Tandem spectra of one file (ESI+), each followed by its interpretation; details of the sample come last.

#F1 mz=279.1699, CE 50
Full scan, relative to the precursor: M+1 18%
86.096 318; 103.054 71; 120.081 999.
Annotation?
Tentatively H-Phe-Leu-OH, CC(C)CC(NC(=O)C(N)Cc1ccccc1)C(=O)O or a related isomer (C15H22N2O3, [M+H]+). Likely class: Carboxylic acids and derivatives. It comes off at 2.4 min.
Peaks: m/z 86.096 C5H12N+; m/z 103.054 C8H7+; m/z 120.081 C8H10N+

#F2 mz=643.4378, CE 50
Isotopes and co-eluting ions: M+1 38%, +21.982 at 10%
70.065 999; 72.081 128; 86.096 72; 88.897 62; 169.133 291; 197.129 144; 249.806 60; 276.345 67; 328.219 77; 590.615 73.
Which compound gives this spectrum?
Best ion formula, uncertain: C31H59N6O8+. It comes off at 2.4 min.
Peaks: m/z 70.065 C4H8N+; m/z 72.081 C4H10N+; m/z 86.096 C5H12N+; m/z 169.133 C9H17N2O+; m/z 197.129 C10H17N2O2+; m/z 328.219 C11H30N5O6+

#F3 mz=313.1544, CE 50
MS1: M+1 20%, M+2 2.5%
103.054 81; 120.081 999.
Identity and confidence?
[M+H]+ of C18H20N2O3; probably Phe-Phe, NC(Cc1ccccc1)C(=O)NC(Cc1ccccc1)C(=O)O or a near isomer. Likely class: Carboxylic acids and derivatives. It comes off at 2.4 min.
Peaks: m/z 103.054 C8H7+; m/z 120.081 C8H10N+
Ranked candidates for C18H20N2O3 [M+H]+: Phe-Phe, NC(Cc1ccccc1)C(=O)NC(Cc1ccccc1)C(=O)O (0.82); something else (0.18)

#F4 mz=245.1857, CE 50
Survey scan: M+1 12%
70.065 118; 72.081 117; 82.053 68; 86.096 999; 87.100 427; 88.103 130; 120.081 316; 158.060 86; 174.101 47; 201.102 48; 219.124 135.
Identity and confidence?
C12H25N2O3+; most likely C12H24N2O3 as [M+H]+. No structure assigned. Likely class: Carboxylic acids and derivatives. It comes off at 2.4 min.
Peaks: m/z 70.065 C4H8N+; m/z 72.081 C4H10N+; m/z 86.096 C5H12N+; m/z 120.081 C8H10N+

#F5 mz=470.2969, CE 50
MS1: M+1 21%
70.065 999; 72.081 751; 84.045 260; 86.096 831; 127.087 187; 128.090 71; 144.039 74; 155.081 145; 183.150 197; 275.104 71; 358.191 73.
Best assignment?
Best ion formula, uncertain: C22H40N5O6+. It comes off at 2.4 min.
Peaks: m/z 70.065 C4H8N+; m/z 72.081 C4H10N+; m/z 84.045 C4H6NO+; m/z 86.096 C5H12N+; m/z 127.087 C6H11N2O+; m/z 155.081 C7H11N2O2+; m/z 183.150 C10H19N2O+

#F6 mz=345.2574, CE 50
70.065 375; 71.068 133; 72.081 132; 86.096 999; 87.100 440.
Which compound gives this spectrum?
Tentatively Leu-Ile-Val, CCC(C)C(NC(=O)C(N)CC(C)C)C(=O)NC(C(=O)O)C(C)C or a related isomer (C17H33N3O4, [M+H]+). The selected precursor is its M+1 isotope peak. It comes off at 2.4 min.

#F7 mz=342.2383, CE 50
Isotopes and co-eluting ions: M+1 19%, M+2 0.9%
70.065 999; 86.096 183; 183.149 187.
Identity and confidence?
Tentatively diprotin A, CCC(C)C(N)C(=O)N1CCCC1C(=O)NC(C(=O)O)C(C)CC or a related isomer (C17H31N3O4, [M+H]+). Likely class: Carboxylic acids and derivatives. It comes off at 2.4 min.
Peaks: m/z 70.065 C4H8N+; m/z 86.096 C5H12N+; m/z 183.149 C10H19N2O+
Ranked candidates for C17H31N3O4 [M+H]+: diprotin A, CCC(C)C(N)C(=O)N1CCCC1C(=O)NC(C(=O)O)C(C)CC (0.60); Ile-Pro-Leu, CCC(C)C(N)C(=O)N1CCCC1C(=O)NC(CC(C)C)C(=O)O (0.04); Leu-Pro-Ile, CCC(C)C(NC(=O)C1CCCN1C(=O)C(N)CC(C)C)C(=O)O (0.03); something else (0.33)

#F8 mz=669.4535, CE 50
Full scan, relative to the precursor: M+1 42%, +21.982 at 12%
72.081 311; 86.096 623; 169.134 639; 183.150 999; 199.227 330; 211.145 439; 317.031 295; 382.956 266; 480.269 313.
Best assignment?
Best ion formula, uncertain: C33H61N6O8+. It comes off at 2.4 min.
Peaks: m/z 72.081 C4H10N+; m/z 86.096 C5H12N+; m/z 169.134 C9H17N2O+; m/z 183.150 C10H19N2O+; m/z 211.145 C11H19N2O2+; m/z 480.269 C24H38N3O7+

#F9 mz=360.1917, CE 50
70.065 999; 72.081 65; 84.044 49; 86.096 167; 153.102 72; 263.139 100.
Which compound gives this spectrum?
[M+H]+ of C19H25N3O4; probably Pro-Pro-Phe, O=C(O)C(Cc1ccccc1)NC(=O)C1CCCN1C(=O)C1CCCN1 or a near isomer. Likely class: Polypeptides. The spectrum may be mixed. It comes off at 2.4 min.
Peaks: m/z 70.065 C4H8N+; m/z 72.081 C4H10N+; m/z 84.044 C4H6NO+; m/z 86.096 C5H12N+; m/z 153.102 C8H13N2O+; m/z 263.139 C14H19N2O3+
Ranked candidates for C19H25N3O4 [M+H]+: Pro-Pro-Phe, O=C(O)C(Cc1ccccc1)NC(=O)C1CCCN1C(=O)C1CCCN1 (0.72); something else (0.28)

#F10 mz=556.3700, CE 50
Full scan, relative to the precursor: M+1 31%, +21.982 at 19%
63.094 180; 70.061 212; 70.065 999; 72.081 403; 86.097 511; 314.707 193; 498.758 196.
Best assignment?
Best ion formula, uncertain: C27H50N5O7+. A better scan would help confirm this. It comes off at 2.4 min.
Peaks: m/z 70.065 C4H8N+; m/z 72.081 C4H10N+; m/z 86.097 C5H12N+

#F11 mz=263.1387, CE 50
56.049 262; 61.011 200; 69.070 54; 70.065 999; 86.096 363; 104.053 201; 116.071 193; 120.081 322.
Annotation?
C14H19N2O3+; most likely C14H18N2O3 as [M+H]+. No structure assigned. A better scan would help confirm this. The spectrum may be mixed. It comes off at 2.4 min.
Peaks: m/z 56.049 C3H6N+; m/z 69.070 C5H9+; m/z 70.065 C4H8N+; m/z 86.096 C5H12N+; m/z 116.071 C5H10NO2+; m/z 120.081 C8H10N+
Ranked candidates for C14H18N2O3 [M+H]+: Prolylyphenylalanine, O=C(O)C(Cc1ccccc1)NC(=O)C1CCCN1 (0.24); something else (0.76)

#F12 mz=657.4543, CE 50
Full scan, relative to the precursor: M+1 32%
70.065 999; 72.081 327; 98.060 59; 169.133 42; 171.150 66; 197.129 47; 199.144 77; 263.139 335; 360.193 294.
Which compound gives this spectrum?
Low-mass fragments fit 98.060 C5H8NO+, 72.081 C4H10N+, 70.065 C4H8N+. Commonly read as 70.065 (proline immonium), though other structures fit. No confident formula. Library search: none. It comes off at 2.4 min.

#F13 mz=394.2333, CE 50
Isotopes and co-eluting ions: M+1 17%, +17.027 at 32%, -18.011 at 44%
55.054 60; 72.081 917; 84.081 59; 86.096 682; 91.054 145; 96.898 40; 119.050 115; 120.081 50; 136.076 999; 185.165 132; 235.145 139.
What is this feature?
Tentatively Tyr-Val-Leu, CC(C)CC(NC(=O)C(NC(=O)C(N)Cc1ccc(O)cc1)C(C)C)C(=O)O or a related isomer (C20H31N3O5, [M+H]+). It comes off at 2.4 min.
Peaks: m/z 55.054 C4H7+; m/z 72.081 C4H10N+; m/z 84.081 C5H10N+; m/z 86.096 C5H12N+; m/z 91.054 C7H7+; m/z 119.050 C8H7O+; m/z 120.081 C8H10N+; m/z 136.076 C8H10NO+; m/z 185.165 C10H21N2O+
Ranked candidates for C20H31N3O5 [M+H]+: Tyr-Val-Leu, CC(C)CC(NC(=O)C(NC(=O)C(N)Cc1ccc(O)cc1)C(C)C)C(=O)O (0.25); Tyr-Val-Ile, CCC(C)C(NC(=O)C(NC(=O)C(N)Cc1ccc(O)cc1)C(C)C)C(=O)O (0.07); something else (0.68)

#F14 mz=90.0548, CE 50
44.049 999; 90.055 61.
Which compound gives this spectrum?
C3H8NO2+; most likely C3H7NO2 as [M+H]+. No structure assigned. It comes off at 2.4 min.
Peaks: m/z 44.049 C2H6N+; m/z 90.055 C3H8NO2+ precursor
Ranked candidates for C3H7NO2 [M+H]+: Alanine, CC(N)C(=O)O (0.34); Sarcosine, CNCC(=O)O (0.04); beta-Alanine, NCCC(=O)O (0.03); something else (0.59)

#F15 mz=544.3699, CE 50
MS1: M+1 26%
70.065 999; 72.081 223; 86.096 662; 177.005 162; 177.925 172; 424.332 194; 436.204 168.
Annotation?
Low-mass fragments fit 86.096 C5H12N+, 72.081 C4H10N+, 70.065 C4H8N+. Commonly read as 86.096 (leucine or isoleucine immonium), 70.065 (proline immonium), though other structures fit. No confident formula. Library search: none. It comes off at 2.4 min.

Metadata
Source: Escherichia coli
Mass spectrometer: Thermo Orbitrap Exploris 240
Sample: time: 2 h; strain: clinical isolate; treatment: untreated growth control; material: culture supernatant
Data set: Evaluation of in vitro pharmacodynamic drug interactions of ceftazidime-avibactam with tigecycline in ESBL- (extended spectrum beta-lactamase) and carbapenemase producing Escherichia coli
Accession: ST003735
